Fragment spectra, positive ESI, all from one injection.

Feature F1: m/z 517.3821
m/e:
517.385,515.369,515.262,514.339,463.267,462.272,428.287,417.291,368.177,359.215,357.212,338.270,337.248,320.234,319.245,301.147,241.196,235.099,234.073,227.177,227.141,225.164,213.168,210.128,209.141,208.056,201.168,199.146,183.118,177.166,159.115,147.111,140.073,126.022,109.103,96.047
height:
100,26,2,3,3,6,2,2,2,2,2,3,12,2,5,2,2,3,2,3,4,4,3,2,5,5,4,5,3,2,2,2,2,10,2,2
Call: By mass alone: 147.111 C6H15N2O2+, 109.103 C8H13+. Formula: undetermined. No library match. It comes off at 379 s.

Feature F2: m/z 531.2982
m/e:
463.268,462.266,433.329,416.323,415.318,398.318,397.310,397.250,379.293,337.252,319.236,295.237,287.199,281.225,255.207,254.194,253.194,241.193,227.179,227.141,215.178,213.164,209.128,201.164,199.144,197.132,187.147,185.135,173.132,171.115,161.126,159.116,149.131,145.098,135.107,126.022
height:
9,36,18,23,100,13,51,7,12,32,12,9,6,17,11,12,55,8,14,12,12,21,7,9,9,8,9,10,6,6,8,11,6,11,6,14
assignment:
-,-,C27H45O4+ (loss of H2O4S),-,-,-,C24H45O2S+,-,-,-,-,-,C19H27O2+,C21H29+,-,-,C19H25+,C18H25+,C17H23+,C16H19O+,C16H23+,C16H21+,-,-,-,C15H17+,C14H19+,C11H21S+,C13H17+,C13H15+,-,C12H15+,C11H17+,-,-,-
Call: The ion is C27H47O8S+. (p = 0.99). It comes off at 265 s.

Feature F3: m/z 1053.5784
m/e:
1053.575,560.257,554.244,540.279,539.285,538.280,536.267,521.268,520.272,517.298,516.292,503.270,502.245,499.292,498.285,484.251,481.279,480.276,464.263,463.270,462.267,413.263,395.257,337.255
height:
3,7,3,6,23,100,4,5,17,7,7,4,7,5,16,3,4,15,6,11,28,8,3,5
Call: The ion is C52H90N2NaO14S2+. Much of the strong signal is not assigned to this ion. It comes off at 260 s.

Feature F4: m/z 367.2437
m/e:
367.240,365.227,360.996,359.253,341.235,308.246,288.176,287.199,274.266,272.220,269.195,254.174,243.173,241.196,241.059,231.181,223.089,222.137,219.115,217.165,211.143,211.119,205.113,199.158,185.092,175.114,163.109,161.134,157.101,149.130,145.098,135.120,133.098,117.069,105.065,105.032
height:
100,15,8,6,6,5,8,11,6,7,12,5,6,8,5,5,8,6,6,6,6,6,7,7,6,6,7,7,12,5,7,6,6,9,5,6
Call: Ion formula probably C19H36NaO5+. Another ion of the same compound would help confirm this. It comes off at 304 s.

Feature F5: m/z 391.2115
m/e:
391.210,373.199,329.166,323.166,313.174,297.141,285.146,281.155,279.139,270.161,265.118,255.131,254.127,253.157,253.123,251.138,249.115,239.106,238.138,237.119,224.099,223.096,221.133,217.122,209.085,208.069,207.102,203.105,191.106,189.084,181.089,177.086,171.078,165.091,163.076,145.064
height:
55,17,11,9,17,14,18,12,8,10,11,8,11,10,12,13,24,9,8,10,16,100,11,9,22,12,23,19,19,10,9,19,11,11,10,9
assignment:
C22H31O6+ (precursor),C22H29O5+ (loss of H2O),-,C21H23O3+ (loss of CH8O3),-,-,C18H21O3+,C19H21O2+,C19H19O2+,-,-,-,-,C18H21O+,-,-,C14H17O4+,-,-,-,-,C12H15O4+,-,C14H17O2+,-,-,C12H15O3+,C13H15O2+,C12H15O2+,-,-,-,-,C10H13O2+,C10H11O2+,C10H9O+
Call: Ion formula probably C22H31O6+. (p = 0.84). It comes off at 250 s.
Possible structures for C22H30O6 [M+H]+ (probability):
- Neoquassin, COC1=CC(C)C2CC3OC(O)CC4C(C)=C(OC)C(=O)C(C2(C)C1=O)C34C (0.47)
- none of these (0.53)

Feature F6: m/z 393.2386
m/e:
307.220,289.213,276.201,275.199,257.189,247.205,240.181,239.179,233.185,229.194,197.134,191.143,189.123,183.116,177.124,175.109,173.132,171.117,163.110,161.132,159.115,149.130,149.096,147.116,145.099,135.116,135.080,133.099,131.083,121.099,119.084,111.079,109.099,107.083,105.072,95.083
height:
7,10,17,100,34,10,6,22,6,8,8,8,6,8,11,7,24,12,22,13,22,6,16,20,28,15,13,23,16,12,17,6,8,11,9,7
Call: Ranked ion formulas (unconfirmed): C21H33N2O5+ (100% of fragment height). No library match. It comes off at 389 s.

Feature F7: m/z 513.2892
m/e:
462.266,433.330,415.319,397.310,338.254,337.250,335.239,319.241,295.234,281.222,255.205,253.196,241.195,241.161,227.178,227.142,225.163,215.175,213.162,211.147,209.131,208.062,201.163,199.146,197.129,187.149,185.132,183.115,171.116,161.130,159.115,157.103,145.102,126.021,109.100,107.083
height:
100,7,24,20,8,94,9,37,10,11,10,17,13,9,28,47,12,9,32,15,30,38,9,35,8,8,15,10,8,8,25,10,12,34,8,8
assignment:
-,C27H45O4+ (loss of SO3),C27H43O3+ (loss of H2O4S),C24H45O2S+,-,C24H33O+,-,C24H31+,-,-,-,-,C18H25+,-,C17H23+,C16H19O+,C17H21+,-,C16H21+,C16H19+,C16H17+,-,C15H21+,C15H19+,-,-,C14H17+,C14H15+,C13H15+,-,C12H15+,C9H17S+,-,-,C8H13+,-
Call: Ion C27H45O7S+, likely [M+H-2H2O]+ of C27H48O9S; structure open. A better scan would help confirm this. (p = 0.71). It comes off at 264 s.
Possible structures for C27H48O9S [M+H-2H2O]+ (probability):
- 5beta-scymnol sulfate, CC(CCC(O)C(CO)COS(=O)(=O)O)C1CCC2C3C(O)CC4CC(O)CCC4(C)C3CC(O)C12C (0.32)
- none of these (0.68)

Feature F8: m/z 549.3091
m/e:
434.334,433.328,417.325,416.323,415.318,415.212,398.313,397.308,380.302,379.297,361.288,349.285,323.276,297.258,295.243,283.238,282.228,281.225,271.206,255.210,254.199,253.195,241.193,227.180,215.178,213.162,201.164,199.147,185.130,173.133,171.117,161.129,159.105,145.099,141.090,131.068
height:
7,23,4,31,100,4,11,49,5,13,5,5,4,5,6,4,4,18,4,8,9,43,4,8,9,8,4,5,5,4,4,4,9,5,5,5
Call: The ion is C27H49O9S+. A better scan would help confirm this. Much of the strong signal is not assigned to this ion. It comes off at 261 s.

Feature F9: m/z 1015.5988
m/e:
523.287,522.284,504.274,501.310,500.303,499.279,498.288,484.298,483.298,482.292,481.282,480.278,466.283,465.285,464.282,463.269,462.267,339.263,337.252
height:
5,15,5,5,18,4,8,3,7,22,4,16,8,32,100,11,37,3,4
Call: Ion formula probably C54H88NaO16+. Another ion of the same compound would help confirm this. Much of the strong signal is not assigned to this ion. It comes off at 286 s.

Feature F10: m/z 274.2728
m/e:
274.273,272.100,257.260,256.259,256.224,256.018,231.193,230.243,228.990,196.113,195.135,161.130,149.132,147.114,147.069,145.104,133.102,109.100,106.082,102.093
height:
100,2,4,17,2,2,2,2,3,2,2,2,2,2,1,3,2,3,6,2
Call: The ion is C16H36NO2+. A better scan would help confirm this. It comes off at 285 s.

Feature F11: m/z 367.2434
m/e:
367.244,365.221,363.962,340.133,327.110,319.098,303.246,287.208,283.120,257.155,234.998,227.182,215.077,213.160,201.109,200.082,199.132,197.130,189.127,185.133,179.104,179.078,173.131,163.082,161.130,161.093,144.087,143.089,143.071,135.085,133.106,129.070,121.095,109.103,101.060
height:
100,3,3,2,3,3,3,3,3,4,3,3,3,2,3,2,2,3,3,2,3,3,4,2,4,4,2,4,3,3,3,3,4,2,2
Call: Ion formula probably C19H36NaO5+. Another ion of the same compound would help confirm this. It comes off at 302 s.

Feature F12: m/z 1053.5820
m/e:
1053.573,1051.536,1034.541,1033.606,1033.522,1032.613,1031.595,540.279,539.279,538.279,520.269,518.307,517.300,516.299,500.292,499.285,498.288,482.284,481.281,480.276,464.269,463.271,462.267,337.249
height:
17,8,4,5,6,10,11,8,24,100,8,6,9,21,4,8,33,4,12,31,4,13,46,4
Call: The ion is C52H90N2NaO14S2+. It comes off at 253 s.

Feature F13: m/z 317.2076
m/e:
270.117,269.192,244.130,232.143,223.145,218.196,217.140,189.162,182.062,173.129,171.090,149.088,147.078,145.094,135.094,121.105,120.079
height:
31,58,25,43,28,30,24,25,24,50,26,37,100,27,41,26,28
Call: Ion formula probably C20H29O3+. A better scan would help confirm this. It comes off at 375 s.

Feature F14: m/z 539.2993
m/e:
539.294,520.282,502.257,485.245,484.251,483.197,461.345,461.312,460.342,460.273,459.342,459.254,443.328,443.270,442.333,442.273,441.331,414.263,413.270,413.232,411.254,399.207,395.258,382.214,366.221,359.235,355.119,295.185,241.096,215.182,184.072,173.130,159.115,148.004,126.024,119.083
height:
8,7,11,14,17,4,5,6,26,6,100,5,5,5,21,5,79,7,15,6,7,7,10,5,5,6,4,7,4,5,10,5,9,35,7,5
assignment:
-,-,-,-,-,-,-,-,-,-,C27H48NaO4+ (loss of SO3),-,-,-,-,-,C27H46NaO3+ (loss of H2O4S),-,-,-,-,-,-,-,-,-,C15H24NaO6S+,C15H28NaO4+,-,C13H27S+,-,-,-,-,-,-
Call: Ion C27H48NaO7S+, likely [M+Na]+ of C27H48O7S; structure open. A better scan would help confirm this. (p = 0.87). It comes off at 328 s.

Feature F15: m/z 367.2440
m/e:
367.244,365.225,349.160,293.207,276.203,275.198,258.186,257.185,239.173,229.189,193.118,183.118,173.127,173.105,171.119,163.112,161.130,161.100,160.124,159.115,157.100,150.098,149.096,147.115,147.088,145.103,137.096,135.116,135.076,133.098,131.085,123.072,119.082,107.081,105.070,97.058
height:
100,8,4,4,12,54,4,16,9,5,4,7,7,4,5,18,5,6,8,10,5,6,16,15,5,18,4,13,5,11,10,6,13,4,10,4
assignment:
C19H36NaO5+ (precursor),-,-,C16H30NaO3+ (loss of C3H6O2),-,-,-,-,-,-,C10H18NaO2+,C14H15+,-,-,-,C11H15O+,-,-,-,-,-,-,C10H13O+,-,-,-,C9H13O+,-,-,-,C10H11+,-,-,-,C8H9+,-
Call: Ion formula probably C19H36NaO5+. Another ion of the same compound would help confirm this. (p = 0.58). It comes off at 307 s.

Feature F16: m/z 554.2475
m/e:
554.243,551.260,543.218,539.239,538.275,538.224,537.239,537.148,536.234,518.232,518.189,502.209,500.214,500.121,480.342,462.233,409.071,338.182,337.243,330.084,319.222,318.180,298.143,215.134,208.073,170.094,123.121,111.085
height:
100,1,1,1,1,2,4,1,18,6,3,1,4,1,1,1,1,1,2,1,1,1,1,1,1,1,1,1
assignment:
C29H36N3O8+ (precursor),-,-,-,-,-,-,-,C29H34N3O7+ (loss of H2O),C29H32N3O6+ (loss of 2 H2O),-,-,C29H30N3O5+ (loss of 3 H2O),-,-,C27H32N3O4+ (loss of C2H4O4),-,-,-,-,-,C17H24N3O3+,C18H20NO3+,-,-,-,-,-
Call: Ion formula probably C29H36N3O8+. A better scan would help confirm this. (p = 0.75). It comes off at 254 s.

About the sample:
Source given for the study: animalia
Mass spectrometer: maXis
Preparation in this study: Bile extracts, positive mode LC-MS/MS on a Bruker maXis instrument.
Method: positive mode LC-MS/MS, maXis
Material: bile
Title: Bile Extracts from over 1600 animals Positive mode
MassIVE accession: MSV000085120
